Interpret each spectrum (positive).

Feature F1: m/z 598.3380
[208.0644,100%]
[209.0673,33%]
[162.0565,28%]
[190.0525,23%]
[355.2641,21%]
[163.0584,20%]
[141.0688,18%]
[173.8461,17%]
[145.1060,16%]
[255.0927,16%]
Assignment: No formula scored well. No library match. Retention time: 375 s.

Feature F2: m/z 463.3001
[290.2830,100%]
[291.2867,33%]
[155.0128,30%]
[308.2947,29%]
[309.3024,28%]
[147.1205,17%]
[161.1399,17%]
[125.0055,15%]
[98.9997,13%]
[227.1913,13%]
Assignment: Fragments with one fitting formula: 161.1399 C6H17N4O+. No formula scored well. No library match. Retention time: 407 s.

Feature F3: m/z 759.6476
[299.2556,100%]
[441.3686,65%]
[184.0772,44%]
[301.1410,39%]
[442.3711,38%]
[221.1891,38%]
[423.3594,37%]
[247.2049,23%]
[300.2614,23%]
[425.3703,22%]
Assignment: No formula scored well. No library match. Retention time: 466 s.

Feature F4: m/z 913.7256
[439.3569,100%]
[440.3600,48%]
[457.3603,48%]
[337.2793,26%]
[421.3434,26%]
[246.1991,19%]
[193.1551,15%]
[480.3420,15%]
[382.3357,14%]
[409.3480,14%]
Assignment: Tentative composition C60H97O6+. Some main peaks are unassigned, so the spectrum may be mixed. Retention time: 479 s.

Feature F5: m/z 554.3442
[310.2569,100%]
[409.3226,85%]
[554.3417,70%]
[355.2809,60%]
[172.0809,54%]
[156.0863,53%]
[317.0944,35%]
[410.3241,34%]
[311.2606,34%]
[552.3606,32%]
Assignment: No formula scored well. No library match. Retention time: 611 s.

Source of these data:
Organism or sample type: Mus musculus
Acquired on: maXis
Preparation in this study: Tissue and swab extracts in ethanol-water (9:1) or methanol-water (1:1) with sulfa drug internal standards; reverse phase C18 LC-MS, ESI positive, maXis impact HD QTOF.
Sample: method: extraction methanol-water (1:1); C18 positive ESI; genotype: specific pathogen free; extract: methanol-water (1:1); sex: female; health: healthy
Dataset: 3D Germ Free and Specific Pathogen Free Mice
